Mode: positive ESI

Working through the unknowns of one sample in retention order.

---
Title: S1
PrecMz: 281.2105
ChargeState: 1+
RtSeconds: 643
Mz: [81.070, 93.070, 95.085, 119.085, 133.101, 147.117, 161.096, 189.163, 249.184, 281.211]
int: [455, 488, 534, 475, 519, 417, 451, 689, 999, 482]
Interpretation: Tentatively the lipid FA 16:3;O methyl ester (C17H28O3, [M+H]+). (p = 0.66).
Peak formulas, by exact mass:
281.211 C17H29O3+ (precursor)
249.184 C16H25O2+ (CH4O lost)
189.163 C14H21+ (C3H8O3 lost)
147.117 C11H15+ (C6H14O3 lost)
119.085 C9H11+ (C8H18O3 lost)
95.085 C7H11+ (C10H18O3 lost)
93.070 C7H9+ (C10H20O3 lost)
81.070 C6H9+

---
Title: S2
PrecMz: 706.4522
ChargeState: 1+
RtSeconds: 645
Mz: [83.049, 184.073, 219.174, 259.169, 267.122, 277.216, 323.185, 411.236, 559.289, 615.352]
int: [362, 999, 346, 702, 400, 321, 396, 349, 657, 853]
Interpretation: Low-mass fragments fit 83.049 C5H7O+. No formula scored well. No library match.

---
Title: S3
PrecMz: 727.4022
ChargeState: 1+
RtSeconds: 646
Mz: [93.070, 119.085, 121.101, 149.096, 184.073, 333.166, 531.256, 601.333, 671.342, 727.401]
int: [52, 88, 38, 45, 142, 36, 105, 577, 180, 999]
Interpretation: C39H60NaO11+; most likely C39H60O11 as [M+Na]+. No structure assigned. This scan alone may not settle the call. (p = 0.72).
Peak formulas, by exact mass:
727.401 C39H60NaO11+ (precursor)
333.166 C17H26NaO5+
184.073 C9H12O4+•
149.096 C10H13O+
119.085 C9H11+
93.070 C7H9+

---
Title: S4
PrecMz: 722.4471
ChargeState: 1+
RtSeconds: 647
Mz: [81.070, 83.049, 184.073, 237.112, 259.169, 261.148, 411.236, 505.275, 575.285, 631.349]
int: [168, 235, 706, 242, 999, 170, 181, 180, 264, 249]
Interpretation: Low-mass fragments fit 83.049 C5H7O+, 81.070 C6H9+. No formula scored well. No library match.

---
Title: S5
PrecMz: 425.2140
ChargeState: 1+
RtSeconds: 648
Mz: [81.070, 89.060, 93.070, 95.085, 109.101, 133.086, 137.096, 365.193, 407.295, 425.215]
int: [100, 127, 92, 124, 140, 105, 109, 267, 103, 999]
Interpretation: Ion formula probably C20H34NaO8+. This scan alone may not settle the call. (p = 0.80).
Peak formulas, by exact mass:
425.215 C20H34NaO8+ (precursor)
365.193 C18H30NaO6+ (C2H4O2 lost)
137.096 C9H13O+
109.101 C8H13+
95.085 C7H11+
93.070 C7H9+
89.060 C4H9O2+
81.070 C6H9+

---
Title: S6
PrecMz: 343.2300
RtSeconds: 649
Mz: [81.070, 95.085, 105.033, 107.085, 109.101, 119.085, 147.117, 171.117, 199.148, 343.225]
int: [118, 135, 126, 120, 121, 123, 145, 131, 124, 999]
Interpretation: Low-mass fragments fit 119.085 C9H11+, 109.101 C8H13+, 107.085 C8H11+, 95.085 C7H11+, 81.070 C6H9+. Candidate ion formulas, none certain: C19H35O3S+ (76% of fragment height). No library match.

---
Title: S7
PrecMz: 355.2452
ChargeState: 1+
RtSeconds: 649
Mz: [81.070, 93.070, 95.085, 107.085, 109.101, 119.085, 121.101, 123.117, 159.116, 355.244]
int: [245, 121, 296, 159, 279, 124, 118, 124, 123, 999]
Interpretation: Low-mass fragments fit 159.116 C12H15+, 123.117 C9H15+, 119.085 C9H11+, 109.101 C8H13+, 107.085 C8H11+, 95.085 C7H11+, 93.070 C7H9+, 81.070 C6H9+. No formula scored well. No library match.

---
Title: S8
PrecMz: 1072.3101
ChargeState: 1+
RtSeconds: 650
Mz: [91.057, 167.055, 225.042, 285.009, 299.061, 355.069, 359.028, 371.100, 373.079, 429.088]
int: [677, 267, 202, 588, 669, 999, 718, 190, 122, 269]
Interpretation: Likely siloxane background ion. (p = 0.95)

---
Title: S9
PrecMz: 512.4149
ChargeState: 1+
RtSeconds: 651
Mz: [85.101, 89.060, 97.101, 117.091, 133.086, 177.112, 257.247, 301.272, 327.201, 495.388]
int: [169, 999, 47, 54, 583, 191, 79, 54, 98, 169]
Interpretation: Likely Dodecylheptaglycol, CCCCCCCCCCCCOCCOCCOCCOCCOCCOCCOCCO or a close isomer (C26H54O8, [M+NH4]+). Class: Organooxygen compounds. (p = 0.70).
Peak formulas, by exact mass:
495.388 C26H55O8+ (NH3 lost)
327.201 C14H31O8+ (C12H27N lost)
257.247 C16H33O2+
177.112 C8H17O4+
117.091 C6H13O2+
97.101 C7H13+
89.060 C4H9O2+
85.101 C6H13+
Structure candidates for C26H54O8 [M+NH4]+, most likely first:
Dodecylheptaglycol, CCCCCCCCCCCCOCCOCCOCCOCCOCCOCCOCCO: 70%
other: 30%

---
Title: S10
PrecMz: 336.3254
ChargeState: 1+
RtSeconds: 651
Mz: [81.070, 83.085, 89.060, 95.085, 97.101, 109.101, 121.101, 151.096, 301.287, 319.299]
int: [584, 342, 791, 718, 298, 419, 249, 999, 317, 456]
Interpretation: Ion formula probably C22H42NO+. (p = 0.87).
Peak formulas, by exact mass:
319.299 C22H39O+ (NH3 lost)
301.287 C22H37+ (H2O + NH3 lost)
109.101 C8H13+
97.101 C7H13+
95.085 C7H11+
83.085 C6H11+
81.070 C6H9+

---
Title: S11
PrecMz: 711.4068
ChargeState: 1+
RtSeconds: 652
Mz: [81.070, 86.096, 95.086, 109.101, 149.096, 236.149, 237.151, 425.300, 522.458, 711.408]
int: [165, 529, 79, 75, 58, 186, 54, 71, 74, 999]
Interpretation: Low-mass fragments fit 149.096 C10H13O+, 109.101 C8H13+, 95.086 C7H11+, 86.096 C5H12N+, 81.070 C6H9+. Possible markers: 86.096 (leucine or isoleucine immonium). No formula scored well. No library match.

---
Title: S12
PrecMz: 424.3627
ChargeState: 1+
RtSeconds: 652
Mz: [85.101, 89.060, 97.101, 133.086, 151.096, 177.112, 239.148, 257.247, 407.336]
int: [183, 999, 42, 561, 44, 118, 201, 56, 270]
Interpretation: Likely Laureth-5, CCCCCCCCCCCCOCCOCCOCCOCCOCCO or a close isomer (C22H46O6, [M+NH4]+). Class: Organooxygen compounds. (p = 0.82).
Peak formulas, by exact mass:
407.336 C22H47O6+ (NH3 lost)
239.148 C10H23O6+ (C12H27N lost)
151.096 C6H15O4+
97.101 C7H13+
85.101 C6H13+
Structure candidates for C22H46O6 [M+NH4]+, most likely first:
Laureth-5, CCCCCCCCCCCCOCCOCCOCCOCCOCCO: 82%
other: 18%

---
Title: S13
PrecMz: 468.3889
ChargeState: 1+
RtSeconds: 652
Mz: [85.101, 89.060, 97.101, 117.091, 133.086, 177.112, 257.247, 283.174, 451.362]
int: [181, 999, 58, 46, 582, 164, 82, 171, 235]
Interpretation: C24H54NO7+; most likely C24H50O7 as [M+NH4]+. No structure assigned. Class: Organooxygen compounds. (p = 0.81).
Peak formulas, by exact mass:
451.362 C24H51O7+ (NH3 lost)
283.174 C12H27O7+ (C12H27N lost)
257.247 C16H33O2+
117.091 C6H13O2+
97.101 C7H13+
85.101 C6H13+
Structure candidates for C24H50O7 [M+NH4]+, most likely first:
Hexaethylene glycol monododecyl ether, CCCCCCCCCCCCOCCOCCOCCOCCOCCOCCO: 38%
CCCCCCCCCCC(C)OCCOCCOCCOCCOCCOCCO (in silico): 5%
other: 57%

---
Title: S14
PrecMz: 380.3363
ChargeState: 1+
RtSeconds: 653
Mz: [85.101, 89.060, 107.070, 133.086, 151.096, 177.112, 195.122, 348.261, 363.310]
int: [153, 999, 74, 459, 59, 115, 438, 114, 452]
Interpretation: Likely 3,6,9,12-Tetraoxatetracosan-1-ol, CCCCCCCCCCCCOCCOCCOCCOCCO or a close isomer (C20H42O5, [M+NH4]+). Class: Organooxygen compounds. (p = 0.83).
Peak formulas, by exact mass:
363.310 C20H43O5+ (NH3 lost)
195.122 C8H19O5+ (C12H27N lost)
151.096 C6H15O4+
107.070 C4H11O3+
85.101 C6H13+
Structure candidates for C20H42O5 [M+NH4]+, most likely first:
3,6,9,12-Tetraoxatetracosan-1-ol, CCCCCCCCCCCCOCCOCCOCCOCCO: 83%
2-[2-[2-[2-(3-methylundecoxy)ethoxy]ethoxy]ethoxy]ethanol, CCCCCCCCC(C)CCOCCOCCOCCOCCO: 6%
other: 11%

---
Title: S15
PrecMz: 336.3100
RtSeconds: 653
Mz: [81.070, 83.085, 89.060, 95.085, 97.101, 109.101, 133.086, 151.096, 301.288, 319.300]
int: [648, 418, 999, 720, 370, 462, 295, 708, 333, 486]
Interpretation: Likely Triethylene Glycol Monododecyl Ether, CCCCCCCCCCCCOCCOCCOCCO or a close isomer (C18H38O4, [M+NH4]+). (p = 0.77).
Peak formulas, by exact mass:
151.096 C6H15O4+ (C12H27N lost)
109.101 C8H13+
97.101 C7H13+
95.085 C7H11+
83.085 C6H11+
81.070 C6H9+
Structure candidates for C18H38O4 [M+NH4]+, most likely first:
Triethylene Glycol Monododecyl Ether, CCCCCCCCCCCCOCCOCCOCCO: 77%
2-[2-[2-(3-methylundecoxy)ethoxy]ethoxy]ethanol, CCCCCCCCC(C)CCOCCOCCOCCO: 3%
other: 20%

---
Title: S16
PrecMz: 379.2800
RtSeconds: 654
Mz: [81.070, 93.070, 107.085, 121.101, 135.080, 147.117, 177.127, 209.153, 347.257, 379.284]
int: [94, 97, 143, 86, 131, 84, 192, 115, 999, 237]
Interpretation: Low-mass fragments fit 147.117 C11H15+, 135.080 C9H11O+, 107.085 C8H11+, 93.070 C7H9+, 81.070 C6H9+. No formula scored well. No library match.

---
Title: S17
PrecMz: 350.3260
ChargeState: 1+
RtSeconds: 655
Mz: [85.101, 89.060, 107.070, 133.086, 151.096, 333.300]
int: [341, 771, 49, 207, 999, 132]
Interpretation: [M+NH4]+ of C19H40O4; a weak lead is 2-[2-(2-tridecoxyethoxy)ethoxy]ethanol, CCCCCCCCCCCCCOCCOCCOCCO or something close to it. Class: Organooxygen compounds. (p = 0.57).
Peak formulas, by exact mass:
333.300 C19H41O4+ (NH3 lost)
151.096 C6H15O4+ (C13H29N lost)
107.070 C4H11O3+
85.101 C6H13+
Structure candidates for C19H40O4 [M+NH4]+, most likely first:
2-[2-(2-tridecoxyethoxy)ethoxy]ethanol, CCCCCCCCCCCCCOCCOCCOCCO: 57%
other: 43%

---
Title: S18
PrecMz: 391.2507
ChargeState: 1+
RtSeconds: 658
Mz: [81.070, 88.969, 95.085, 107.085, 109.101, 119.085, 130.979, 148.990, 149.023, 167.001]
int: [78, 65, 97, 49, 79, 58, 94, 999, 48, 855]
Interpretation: C20H39O5S+; most likely C20H38O5S as [M+H]+. No structure assigned. (p = 0.84).
Peak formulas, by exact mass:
167.001 C4H7O5S+
148.990 C4H5O4S+
130.979 C4H3O3S+
119.085 C9H11+
109.101 C8H13+
107.085 C8H11+
95.085 C7H11+
88.969 C2HO2S+
81.070 C6H9+
Structure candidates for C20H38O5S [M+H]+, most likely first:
CCCCC(CC)COC(=O)CS(=O)CC(=O)OCC(CC)CCCC (in silico): 13%
bis(2-ethylhexyl) 2-hydroxysulfanylbutanedioate, CCCCC(CC)COC(=O)CC(SO)C(=O)OCC(CC)CCCC: 4%
other: 83%

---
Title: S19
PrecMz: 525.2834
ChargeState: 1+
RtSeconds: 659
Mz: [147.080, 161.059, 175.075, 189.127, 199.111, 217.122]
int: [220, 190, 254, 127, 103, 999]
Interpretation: Candidate ion formulas, none certain: C31H41O7+ (97% of fragment height); C24H46O10P+ (97% of fragment height). Under C31H41O7+: peaks explained: 217.122 C14H17O2+, 199.111 C14H15O+, 189.127 C13H17O+, 175.075 C11H11O2+, 161.059 C10H9O2+, 147.080 C10H11O+. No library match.

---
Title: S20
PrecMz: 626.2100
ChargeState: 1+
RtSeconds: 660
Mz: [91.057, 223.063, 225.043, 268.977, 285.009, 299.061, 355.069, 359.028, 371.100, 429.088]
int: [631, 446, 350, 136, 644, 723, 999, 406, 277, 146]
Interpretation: Likely siloxane background ion. (p = 0.95)

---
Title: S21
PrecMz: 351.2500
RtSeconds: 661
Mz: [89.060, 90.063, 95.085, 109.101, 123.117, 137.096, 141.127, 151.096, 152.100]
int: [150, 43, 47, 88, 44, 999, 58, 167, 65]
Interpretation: Low-mass fragments fit 141.127 C9H17O+, 137.096 C9H13O+, 109.101 C8H13+, 89.060 C4H9O2+. Possible markers: 89.060 (polyethylene glycol unit). No formula scored well. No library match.

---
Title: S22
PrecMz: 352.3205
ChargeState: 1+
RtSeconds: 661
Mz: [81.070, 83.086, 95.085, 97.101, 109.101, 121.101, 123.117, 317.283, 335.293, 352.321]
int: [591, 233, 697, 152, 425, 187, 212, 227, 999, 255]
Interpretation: C22H42NO2+; most likely C22H38O2 as [M+NH4]+. No structure assigned. (p = 0.77).
Peak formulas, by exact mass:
352.321 C22H42NO2+ (precursor)
335.293 C22H39O2+ (NH3 lost)
317.283 C22H37O+ (H2O + NH3 lost)
123.117 C9H15+
109.101 C8H13+
97.101 C7H13+
95.085 C7H11+
83.086 C6H11+
81.070 C6H9+

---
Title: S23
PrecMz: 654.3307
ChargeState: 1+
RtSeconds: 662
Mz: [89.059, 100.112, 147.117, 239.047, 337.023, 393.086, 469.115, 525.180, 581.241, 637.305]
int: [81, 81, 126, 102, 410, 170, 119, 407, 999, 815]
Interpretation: [M+NH4]+ of C33H50O8P2; best candidate, uncertain: CC(C)(C)c1ccc(OP2(=O)OCC3(CO2)COP(=O)(Oc2ccc(C(C)(C)C)cc2C(C)(C)C)OC3)c(C(C)(C)C)c1. Class: Organic phosphoric acids and derivatives. (p = 0.65).
Peak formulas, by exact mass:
637.305 C33H51O8P2+ (NH3 lost)
581.241 C29H43O8P2+ (C4H11N lost)
525.180 C25H35O8P2+ (C8H19N lost)
469.115 C21H27O8P2+ (C12H27N lost)
393.086 C15H23O8P2+
337.023 C11H15O8P2+
239.047 C11H12O4P+
147.117 C11H15+
Structure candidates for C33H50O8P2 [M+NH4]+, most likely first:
CC(C)(C)c1ccc(OP2(=O)OCC3(CO2)COP(=O)(Oc2ccc(C(C)(C)C)cc2C(C)(C)C)OC3)c(C(C)(C)C)c1: 65%
other: 35%

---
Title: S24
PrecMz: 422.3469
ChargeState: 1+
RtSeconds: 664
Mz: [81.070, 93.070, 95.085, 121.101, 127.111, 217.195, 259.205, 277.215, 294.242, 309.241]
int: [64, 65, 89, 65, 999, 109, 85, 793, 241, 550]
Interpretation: Ion formula probably C22H48NO6+. This scan alone may not settle the call. (p = 0.68).
Peak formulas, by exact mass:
309.241 C19H33O3+ (C3H15NO3 lost)
217.195 C16H25+
127.111 C8H15O+
95.085 C7H11+
93.070 C7H9+
81.070 C6H9+
Structure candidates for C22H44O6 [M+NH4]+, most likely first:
2-[2-[2-(2-dodecoxyethoxy)ethoxy]ethoxy]ethyl acetate, CCCCCCCCCCCCOCCOCCOCCOCCOC(C)=O: 14%
methyl 3-[2-[2-(2-dodecoxyethoxy)ethoxy]ethoxy]propanoate, CCCCCCCCCCCCOCCOCCOCCOCCC(=O)OC: 9%
other: 77%

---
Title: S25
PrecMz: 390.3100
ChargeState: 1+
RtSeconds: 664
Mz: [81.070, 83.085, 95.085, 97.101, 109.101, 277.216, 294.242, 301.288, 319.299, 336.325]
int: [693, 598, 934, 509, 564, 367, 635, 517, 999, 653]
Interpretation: Low-mass fragments fit 109.101 C8H13+, 97.101 C7H13+, 95.085 C7H11+, 83.085 C6H11+, 81.070 C6H9+. Candidate ion formulas, none certain: C23H40N3O2+ (90% of fragment height). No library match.

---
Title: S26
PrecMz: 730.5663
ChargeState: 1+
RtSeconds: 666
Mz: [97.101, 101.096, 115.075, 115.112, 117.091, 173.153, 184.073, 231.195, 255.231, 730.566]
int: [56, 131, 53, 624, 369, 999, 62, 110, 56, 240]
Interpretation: C37H80NO12+; most likely C37H76O12 as [M+NH4]+. No structure assigned. Class: Organooxygen compounds. (p = 0.89).
Peak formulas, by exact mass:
730.566 C37H80NO12+ (precursor)
255.231 C16H31O2+
231.195 C13H27O3+
173.153 C10H21O2+
117.091 C6H13O2+
115.112 C7H15O+
115.075 C6H11O2+
101.096 C6H13O+
97.101 C7H13+
Structure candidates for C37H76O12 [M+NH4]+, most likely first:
CCCCOCC(C)OCC(C)OCC(C)OCC(C)OCC(C)OCC(C)OCC(C)OCC(C)OCC(C)OCC(C)OCC(C)O: 38%
CCCCOC(C)COC(C)COC(C)COC(C)COC(C)COC(C)COC(C)COC(C)COC(C)COC(C)COC(C)CO: 13%
CCCCOCCCOCCCOCCCOCCCOCCCOCCCOCCCOCCCOCCCOCCCOCCCO: 3%
other: 46%

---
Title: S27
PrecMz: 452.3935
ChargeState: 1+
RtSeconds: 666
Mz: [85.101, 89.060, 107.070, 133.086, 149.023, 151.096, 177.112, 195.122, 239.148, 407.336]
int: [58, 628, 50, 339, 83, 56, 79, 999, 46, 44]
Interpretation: C24H54NO6+; most likely C24H50O6 as [M+NH4]+. No structure assigned. (p = 0.88).
Peak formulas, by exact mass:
407.336 C22H47O6+ (C2H7N lost)
239.148 C10H23O6+
195.122 C8H19O5+
151.096 C6H15O4+
107.070 C4H11O3+
85.101 C6H13+
Structure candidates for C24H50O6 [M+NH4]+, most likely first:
CCCCCCCCCCCCCCOCCOCCOCCOCCOCCO: 10%
other: 90%

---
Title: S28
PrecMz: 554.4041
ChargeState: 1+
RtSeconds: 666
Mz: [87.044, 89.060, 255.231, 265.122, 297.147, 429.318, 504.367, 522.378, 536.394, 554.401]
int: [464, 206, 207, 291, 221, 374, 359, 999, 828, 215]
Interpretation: Ion formula C31H56NO7+; adduct and structure open. This scan alone may not settle the call. (p = 0.96).
Peak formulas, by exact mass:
554.401 C31H56NO7+ (precursor)
536.394 C31H54NO6+ (H2O lost)
522.378 C30H52NO6+ (CH4O lost)
504.367 C30H50NO5+ (CH6O2 lost)
297.147 C19H21O3+
265.122 C18H17O2+
255.231 C16H31O2+
87.044 C4H7O2+

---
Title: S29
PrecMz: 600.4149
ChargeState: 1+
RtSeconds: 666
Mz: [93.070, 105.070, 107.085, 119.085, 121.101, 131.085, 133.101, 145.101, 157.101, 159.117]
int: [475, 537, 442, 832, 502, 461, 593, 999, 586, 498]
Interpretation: Low-mass fragments fit 159.117 C12H15+, 157.101 C12H13+, 131.085 C10H11+, 119.085 C9H11+, 107.085 C8H11+, 105.070 C8H9+, 93.070 C7H9+. No formula scored well. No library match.

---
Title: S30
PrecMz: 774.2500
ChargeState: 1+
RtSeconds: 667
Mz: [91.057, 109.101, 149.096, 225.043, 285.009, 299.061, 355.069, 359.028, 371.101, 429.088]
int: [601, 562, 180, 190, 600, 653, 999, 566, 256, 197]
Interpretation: Likely siloxane background ion. This scan alone may not settle the call. (p = 0.93)

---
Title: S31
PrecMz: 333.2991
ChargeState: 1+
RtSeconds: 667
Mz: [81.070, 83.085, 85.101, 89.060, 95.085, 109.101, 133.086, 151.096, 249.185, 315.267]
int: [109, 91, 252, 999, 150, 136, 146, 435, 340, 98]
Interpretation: [M+H]+ of C19H40O4; a weak lead is 2-[2-(2-tridecoxyethoxy)ethoxy]ethanol, CCCCCCCCCCCCCOCCOCCOCCO or something close to it. Class: Organooxygen compounds. (p = 0.51).
Peak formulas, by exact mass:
151.096 C6H15O4+ (C13H26 lost)
109.101 C8H13+
95.085 C7H11+
85.101 C6H13+
83.085 C6H11+
81.070 C6H9+
Structure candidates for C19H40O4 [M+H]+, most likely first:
2-[2-(2-tridecoxyethoxy)ethoxy]ethanol, CCCCCCCCCCCCCOCCOCCOCCO: 27%
other: 73%

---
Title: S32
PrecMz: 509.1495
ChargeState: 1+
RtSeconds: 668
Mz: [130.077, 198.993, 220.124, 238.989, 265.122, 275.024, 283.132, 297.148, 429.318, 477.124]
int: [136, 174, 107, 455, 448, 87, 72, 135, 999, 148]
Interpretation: Likely calcium adduct ion: CaC15H32N3O12Na+. (p = 0.51)

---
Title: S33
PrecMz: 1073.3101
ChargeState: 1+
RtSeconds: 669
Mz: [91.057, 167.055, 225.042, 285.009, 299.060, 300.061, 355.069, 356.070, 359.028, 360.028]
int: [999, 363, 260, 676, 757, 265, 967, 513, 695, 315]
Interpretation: Likely siloxane background ion. (p = 0.95)

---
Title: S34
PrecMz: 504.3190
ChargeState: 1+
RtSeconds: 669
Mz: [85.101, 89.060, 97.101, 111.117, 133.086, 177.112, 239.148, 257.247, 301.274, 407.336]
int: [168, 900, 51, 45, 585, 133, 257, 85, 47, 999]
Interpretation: Likely C12-alkyl-5-ethoxy-sulfate, CCCCCCCCCCCCOCCOCCOCCOCCOCCOS(=O)(=O)O or a close isomer (C22H46O9S, [M+NH4]+). Class: Organic sulfuric acids and derivatives. (p = 0.74).
Peak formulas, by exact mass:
407.336 C22H47O6+ (H3NO3S lost)
301.274 C18H37O3+
257.247 C16H33O2+
239.148 C10H23O6+
177.112 C8H17O4+
111.117 C8H15+
97.101 C7H13+
89.060 C4H9O2+
85.101 C6H13+
Structure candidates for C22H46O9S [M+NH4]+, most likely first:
C12-alkyl-5-ethoxy-sulfate, CCCCCCCCCCCCOCCOCCOCCOCCOCCOS(=O)(=O)O: 74%
other: 26%
